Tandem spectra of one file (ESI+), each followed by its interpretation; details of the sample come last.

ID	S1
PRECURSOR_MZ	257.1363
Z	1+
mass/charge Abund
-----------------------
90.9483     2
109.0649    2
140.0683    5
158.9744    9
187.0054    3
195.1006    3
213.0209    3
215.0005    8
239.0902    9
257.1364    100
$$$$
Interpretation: No confident match or formula. It comes off at 0.6 min.

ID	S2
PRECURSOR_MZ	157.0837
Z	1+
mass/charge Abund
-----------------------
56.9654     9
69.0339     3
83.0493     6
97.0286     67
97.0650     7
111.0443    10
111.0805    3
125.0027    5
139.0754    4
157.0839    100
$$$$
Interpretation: Ion formula probably C6H14NaO3+. This scan alone may not settle the call. It comes off at 0.6 min.

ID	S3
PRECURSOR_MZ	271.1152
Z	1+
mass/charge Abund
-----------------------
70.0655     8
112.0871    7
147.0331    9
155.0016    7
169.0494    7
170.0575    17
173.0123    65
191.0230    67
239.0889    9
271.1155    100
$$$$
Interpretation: Precursor loses CH4O to 239.0889. Fragments with one fitting formula: 112.0871 C5H10N3+, 70.0655 C4H8N+. It comes off at 0.5 min.

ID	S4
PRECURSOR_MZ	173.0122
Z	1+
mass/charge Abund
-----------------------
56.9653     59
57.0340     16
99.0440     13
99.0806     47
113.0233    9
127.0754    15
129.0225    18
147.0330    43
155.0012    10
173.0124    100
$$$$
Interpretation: Probably not a sample metabolite as such: calcium adduct ion, CaC5H9O4+. (p = 0.53). It comes off at 0.5 min.

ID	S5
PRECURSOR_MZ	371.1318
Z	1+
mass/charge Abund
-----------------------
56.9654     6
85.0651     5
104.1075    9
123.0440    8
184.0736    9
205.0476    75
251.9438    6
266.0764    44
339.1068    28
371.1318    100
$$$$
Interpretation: Precursor loses CH4O to 339.1068. Fragments with one fitting formula: 104.1075 C5H14NO+, 85.0651 C5H9O+. It comes off at 0.5 min.

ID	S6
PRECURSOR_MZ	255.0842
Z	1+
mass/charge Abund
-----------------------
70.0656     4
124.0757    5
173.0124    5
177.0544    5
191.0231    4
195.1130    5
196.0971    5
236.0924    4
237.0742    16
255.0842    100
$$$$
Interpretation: Precursor loses H2O to 237.0742. Fragments with one fitting formula: 70.0656 C4H8N+. Possible markers: 70.0656 (proline immonium). It comes off at 0.5 min.

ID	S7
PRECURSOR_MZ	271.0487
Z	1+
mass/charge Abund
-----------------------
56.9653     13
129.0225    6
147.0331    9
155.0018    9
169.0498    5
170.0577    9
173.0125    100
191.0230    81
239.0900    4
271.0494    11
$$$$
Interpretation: Likely metal adduct ion. (p = 0.67). It comes off at 0.5 min.

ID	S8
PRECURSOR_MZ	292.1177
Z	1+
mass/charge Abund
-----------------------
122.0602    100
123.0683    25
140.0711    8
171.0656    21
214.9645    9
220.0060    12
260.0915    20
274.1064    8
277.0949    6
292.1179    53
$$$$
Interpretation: Composition C15H18NO5+; not identified further. This scan alone may not settle the call. (p = 0.96). It comes off at 0.4 min.
Assigned peaks: 122.0602 = C7H8NO+ loss of C8H10O4; 140.0711 = C7H10NO2+ loss of C8H8O3; 171.0656 = C8H11O4+ loss of C7H7NO; 260.0915 = C14H14NO4+ loss of CH4O; 274.1064 = C15H16NO4+ loss of H2O; 292.1179 = C15H18NO5+ (precursor)

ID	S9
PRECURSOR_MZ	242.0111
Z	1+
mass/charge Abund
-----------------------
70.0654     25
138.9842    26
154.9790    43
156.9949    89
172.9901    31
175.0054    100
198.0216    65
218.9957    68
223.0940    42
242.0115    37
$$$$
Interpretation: Probably not a sample metabolite as such: iron adduct ion, FeC8H12NO4+. (p = 0.71). It comes off at 0.7 min.

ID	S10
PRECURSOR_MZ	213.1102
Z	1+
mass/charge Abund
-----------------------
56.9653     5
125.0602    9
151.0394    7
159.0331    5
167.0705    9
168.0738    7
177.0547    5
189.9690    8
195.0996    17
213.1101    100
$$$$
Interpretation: Ion formula probably C9H18NaO4+. This spectrum alone may not be enough to confirm it. It comes off at 0.7 min.

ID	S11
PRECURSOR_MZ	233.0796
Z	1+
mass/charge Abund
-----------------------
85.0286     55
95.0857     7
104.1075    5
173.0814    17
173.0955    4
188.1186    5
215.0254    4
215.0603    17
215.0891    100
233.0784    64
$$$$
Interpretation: Fragments with one fitting formula: 104.1075 C5H14NO+, 95.0857 C7H11+, 85.0286 C4H5O2+. It comes off at 0.6 min.

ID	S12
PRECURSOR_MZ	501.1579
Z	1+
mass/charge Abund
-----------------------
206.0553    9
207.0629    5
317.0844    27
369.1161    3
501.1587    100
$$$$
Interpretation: [M+Na]+ of C20H30O13; a weak lead is COc1cc(OC)c(OC2OC(COC3OCC(O)(CO)C3O)C(O)C(O)C2O)c(OC)c1 or something close to it. Likely class: Organooxygen compounds. (p = 0.50). It comes off at 0.5 min.
Assigned peaks: 206.0553 = C9H11NaO4+•; 207.0629 = C9H12NaO4+; 317.0844 = C11H18NaO9+ loss of C9H12O4; 369.1161 = C15H22NaO9+ loss of C5H8O4; 501.1587 = C20H30NaO13+ (precursor)

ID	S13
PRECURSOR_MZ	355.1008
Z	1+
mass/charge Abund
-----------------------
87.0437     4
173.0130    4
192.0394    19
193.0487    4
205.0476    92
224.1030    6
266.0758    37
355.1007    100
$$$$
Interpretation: [M+Na]+ of C14H20O9; a weak lead is Leonuriside A, COc1cc(O)cc(OC)c1OC1OC(CO)C(O)C(O)C1O or something close to it. Likely class: Organooxygen compounds. This scan alone may not settle the call. (p = 0.50). It comes off at 0.5 min.
Candidates for C14H20O9 [M+Na]+, with the chance of each: Koaburaside, COc1cc(OC2OC(CO)C(O)C(O)C2O)cc(OC)c1O: 9%; Leonuriside A, COc1cc(O)cc(OC)c1OC1OC(CO)C(O)C(O)C1O: 5%; other: 86%
Assigned peaks: 87.0437 = C4H7O2+; 192.0394 = C8H9NaO4+•; 205.0476 = C9H10NaO4+ loss of C5H10O5; 266.0758 = C11H15NaO6+•; 355.1007 = C14H20NaO9+ (precursor)

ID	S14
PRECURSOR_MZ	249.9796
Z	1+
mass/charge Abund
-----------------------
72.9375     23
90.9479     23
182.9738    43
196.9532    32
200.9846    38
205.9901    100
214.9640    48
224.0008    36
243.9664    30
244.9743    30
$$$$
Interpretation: Likely inorganic or metal-containing ion. (p = 0.80). It comes off at 0.7 min.

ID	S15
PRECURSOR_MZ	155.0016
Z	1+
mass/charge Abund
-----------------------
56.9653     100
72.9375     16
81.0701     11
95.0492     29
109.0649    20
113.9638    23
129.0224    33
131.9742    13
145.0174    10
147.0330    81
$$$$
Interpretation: Probably not a sample metabolite as such: calcium adduct ion, CaC5H7O3+. (p = 0.52). It comes off at 0.5 min.

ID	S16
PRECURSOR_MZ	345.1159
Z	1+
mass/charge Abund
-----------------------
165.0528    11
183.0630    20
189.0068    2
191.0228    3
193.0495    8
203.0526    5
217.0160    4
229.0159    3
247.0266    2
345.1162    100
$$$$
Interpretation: Likely formula C13H22O9 ([M+Na]+, ion C13H22NaO9+). (p = 0.80). It comes off at 0.4 min.
Assigned peaks: 165.0528 = C7H10NaO3+ loss of C6H12O6; 183.0630 = C7H12NaO4+ loss of C6H10O5; 193.0495 = C10H9O4+ loss of C3H13NaO5; 203.0526 = C6H12NaO6+ loss of C7H10O3; 345.1162 = C13H22NaO9+ (precursor)

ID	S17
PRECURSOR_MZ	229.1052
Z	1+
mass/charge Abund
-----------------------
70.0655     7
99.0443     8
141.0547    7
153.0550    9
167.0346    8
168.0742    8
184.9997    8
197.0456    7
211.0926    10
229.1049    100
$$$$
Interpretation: Fragments with one fitting formula: 153.0550 C8H9O3+, 70.0655 C4H8N+. Possible markers: 70.0655 (proline immonium). It comes off at 0.5 min.

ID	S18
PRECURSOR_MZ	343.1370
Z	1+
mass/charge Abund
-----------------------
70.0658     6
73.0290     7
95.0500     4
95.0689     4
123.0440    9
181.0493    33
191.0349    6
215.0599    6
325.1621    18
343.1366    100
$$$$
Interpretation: Fragments with one fitting formula: 95.0500 C6H7O+, 73.0290 C3H5O2+, 70.0658 C4H8N+. Possible markers: 70.0658 (proline immonium). It comes off at 0.6 min.

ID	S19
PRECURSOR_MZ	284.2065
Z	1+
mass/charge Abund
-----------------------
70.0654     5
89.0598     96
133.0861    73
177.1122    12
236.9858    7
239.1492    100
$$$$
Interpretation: [M+NH4]+ of C12H26O6; best candidate, uncertain: 3,6,9,12,15-Pentaoxaheptadecan-1-ol, CCOCCOCCOCCOCCOCCO. Likely class: Organooxygen compounds. (p = 0.54). It comes off at 0.8 min.
Candidates for C12H26O6 [M+NH4]+, with the chance of each: 3,6,9,12,15-Pentaoxaheptadecan-1-ol, CCOCCOCCOCCOCCOCCO: 54%; other: 46%
Assigned peaks: 89.0598 = C4H9O2+ loss of C8H21NO4; 239.1492 = C10H23O6+ loss of C2H7N

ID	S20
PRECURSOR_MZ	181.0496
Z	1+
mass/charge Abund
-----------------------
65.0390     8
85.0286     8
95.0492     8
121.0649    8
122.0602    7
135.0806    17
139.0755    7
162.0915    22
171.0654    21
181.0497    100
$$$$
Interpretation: Composition C9H9O4+; not identified further. It comes off at 0.5 min.

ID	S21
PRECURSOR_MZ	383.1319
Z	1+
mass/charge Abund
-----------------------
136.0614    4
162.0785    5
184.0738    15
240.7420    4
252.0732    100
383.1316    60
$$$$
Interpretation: No annotation. It comes off at 0.5 min.

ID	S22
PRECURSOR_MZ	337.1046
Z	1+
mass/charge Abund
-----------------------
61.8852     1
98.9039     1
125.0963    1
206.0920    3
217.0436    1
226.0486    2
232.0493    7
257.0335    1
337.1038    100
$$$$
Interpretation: Ion formula probably C18H18NaO5+. Another ion of the same compound would help confirm this. It comes off at 0.8 min.

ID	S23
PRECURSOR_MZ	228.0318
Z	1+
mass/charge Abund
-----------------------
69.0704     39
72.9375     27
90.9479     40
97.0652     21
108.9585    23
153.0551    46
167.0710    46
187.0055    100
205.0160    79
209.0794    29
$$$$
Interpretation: Probably not a sample metabolite as such: iron adduct ion, FeC8H14NO3+. (p = 0.83). It comes off at 0.7 min.

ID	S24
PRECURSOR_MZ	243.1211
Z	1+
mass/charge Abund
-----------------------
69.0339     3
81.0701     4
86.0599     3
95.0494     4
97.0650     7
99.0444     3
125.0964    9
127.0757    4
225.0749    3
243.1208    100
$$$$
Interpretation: Fragments with one fitting formula: 127.0757 C7H11O2+, 99.0444 C5H7O2+, 97.0650 C6H9O+, 95.0494 C6H7O+, 86.0599 C4H8NO+, 81.0701 C6H9+. It comes off at 0.6 min.

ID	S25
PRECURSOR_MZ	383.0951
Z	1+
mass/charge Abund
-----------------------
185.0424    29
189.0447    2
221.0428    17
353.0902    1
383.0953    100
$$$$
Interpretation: Likely COc1cc(C(=O)OC2OC(CO)C(O)C(O)C2O)cc(O)c1OC or a close isomer (C15H20O10, [M+Na]+). (p = 0.78). It comes off at 0.7 min.
Candidates for C15H20O10 [M+Na]+, with the chance of each: Glucosyringic acid, COc1cc(C(=O)O)cc(OC)c1OC1OC(CO)C(O)C(O)C1O: 14%; Benzoic acid + 1O, 2MeO, O-Hex, COc1cc(C(=O)OC2OC(CO)C(O)C(O)C2O)cc(OC)c1O: 11%; COc1cc(C(=O)OC2OC(CO)C(O)C(O)C2O)cc(O)c1OC: 6%; other: 69%
Assigned peaks: 185.0424 = C6H10NaO5+ loss of C9H10O5; 221.0428 = C9H10NaO5+ loss of C6H10O5; 383.0953 = C15H20NaO10+ (precursor)

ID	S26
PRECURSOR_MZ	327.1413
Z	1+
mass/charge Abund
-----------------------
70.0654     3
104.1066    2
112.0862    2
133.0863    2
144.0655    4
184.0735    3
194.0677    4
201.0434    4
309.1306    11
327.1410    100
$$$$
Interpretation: Precursor loses H2O to 309.1306. Fragments with one fitting formula: 144.0655 C6H10NO3+, 104.1066 C5H14NO+, 70.0654 C4H8N+. Possible markers: 104.1066 (choline), 70.0654 (proline immonium). It comes off at 0.5 min.

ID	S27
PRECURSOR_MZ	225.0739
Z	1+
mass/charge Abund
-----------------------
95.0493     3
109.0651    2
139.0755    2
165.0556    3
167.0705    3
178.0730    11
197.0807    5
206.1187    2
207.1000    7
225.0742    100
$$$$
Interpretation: Composition C9H14NaO5+; not identified further. Another ion of the same compound would help confirm this. It comes off at 0.6 min.

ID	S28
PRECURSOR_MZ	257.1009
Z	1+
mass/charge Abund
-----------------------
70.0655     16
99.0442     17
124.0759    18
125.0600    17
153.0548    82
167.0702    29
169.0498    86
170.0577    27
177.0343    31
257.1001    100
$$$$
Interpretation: Fragments with one fitting formula: 153.0548 C8H9O3+, 125.0600 C7H9O2+, 124.0759 C7H10NO+, 99.0442 C5H7O2+, 70.0655 C4H8N+. Possible markers: 70.0655 (proline immonium). It comes off at 0.4 min.

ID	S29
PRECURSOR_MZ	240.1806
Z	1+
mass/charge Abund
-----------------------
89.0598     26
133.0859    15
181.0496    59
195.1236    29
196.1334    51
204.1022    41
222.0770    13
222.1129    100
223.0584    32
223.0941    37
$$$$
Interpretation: Composition C10H26NO5+; not identified further. This scan alone may not settle the call. It comes off at 0.5 min.

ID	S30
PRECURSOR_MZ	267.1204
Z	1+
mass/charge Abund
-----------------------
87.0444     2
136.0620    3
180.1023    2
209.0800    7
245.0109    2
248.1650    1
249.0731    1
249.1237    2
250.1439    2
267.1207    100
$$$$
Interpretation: Fragments with one fitting formula: 136.0620 C5H6N5+, 87.0444 C4H7O2+. Possible markers: 136.0620 (protonated adenine). Ranked ion formulas (unconfirmed): C10H15N6O3+ (56% of fragment height). It comes off at 0.6 min.

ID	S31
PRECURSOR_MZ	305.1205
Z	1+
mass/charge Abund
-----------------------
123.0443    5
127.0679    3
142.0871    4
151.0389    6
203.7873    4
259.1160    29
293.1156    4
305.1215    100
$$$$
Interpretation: Ion formula probably C17H21O3S+. (p = 0.57). It comes off at 0.7 min.
Candidates for C17H20O3S [M+H]+, with the chance of each: CC(C(=O)O)c1ccc2c(c1)SCC1CCCCC1C2=O: 46%; other: 54%
Assigned peaks: 123.0443 = C7H7O2+ loss of C10H14OS; 151.0389 = C8H7O3+ loss of C9H14S; 259.1160 = C16H19OS+ loss of CH2O2; 305.1215 = C17H21O3S+ (precursor)

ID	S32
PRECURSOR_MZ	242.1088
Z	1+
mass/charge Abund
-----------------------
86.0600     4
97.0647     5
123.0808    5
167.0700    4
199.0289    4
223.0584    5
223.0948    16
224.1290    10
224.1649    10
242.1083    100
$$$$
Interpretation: Unassigned. It comes off at 0.7 min.

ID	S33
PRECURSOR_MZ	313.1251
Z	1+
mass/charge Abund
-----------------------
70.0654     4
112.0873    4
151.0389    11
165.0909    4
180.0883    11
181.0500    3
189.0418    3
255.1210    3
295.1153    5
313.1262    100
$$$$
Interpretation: Precursor loses H2O to 295.1153. Fragments with one fitting formula: 70.0654 C4H8N+. Possible markers: 70.0654 (proline immonium). It comes off at 0.5 min.

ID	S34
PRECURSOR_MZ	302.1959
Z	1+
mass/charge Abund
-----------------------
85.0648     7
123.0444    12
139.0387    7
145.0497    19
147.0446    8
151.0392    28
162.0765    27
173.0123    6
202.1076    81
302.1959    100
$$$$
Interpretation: Ion formula probably C15H28NO5+. (p = 0.56). It comes off at 0.5 min.
Candidates for C15H27NO5 [M+H]+, with the chance of each: CC1(C)CC(O)CC(C)(C)N1CCOC(=O)CCC(=O)O: 22%; CC1(C)CC(O)CC(C)(C)N1CCOC(=O)CCOC=O: 8%; other: 70%
Assigned peaks: 85.0648 = C5H9O+; 123.0444 = C7H7O2+ loss of C8H21NO3; 139.0387 = C7H7O3+ loss of C8H21NO2; 145.0497 = C6H9O4+ loss of C9H19NO; 147.0446 = C9H7O2+ loss of C6H21NO3; 151.0392 = C8H7O3+ loss of C7H21NO2; 162.0765 = C6H12NO4+ loss of C9H16O; 202.1076 = C9H16NO4+ loss of C6H12O; 302.1959 = C15H28NO5+ (precursor)

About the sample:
Instrument: Q Exactive
Method: C18 RP-UHPLC Q Exactive positive
Run type: blank
Dataset: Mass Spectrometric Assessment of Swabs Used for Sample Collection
Tags: Swab, metabolomics, GNPS, feces
